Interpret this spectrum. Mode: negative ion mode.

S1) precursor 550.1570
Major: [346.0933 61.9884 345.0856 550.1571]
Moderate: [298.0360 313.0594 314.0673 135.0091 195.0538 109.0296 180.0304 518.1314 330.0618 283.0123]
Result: Best ion formula, uncertain: C25H28NO13-. Collision energy 27.5.

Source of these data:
Source given for the study: Aconitum carmichaelii
MS platform: Q Exactive
Title: Reference metabolome of Aconitum carmichaelii, several tissues, redundant spectra removed
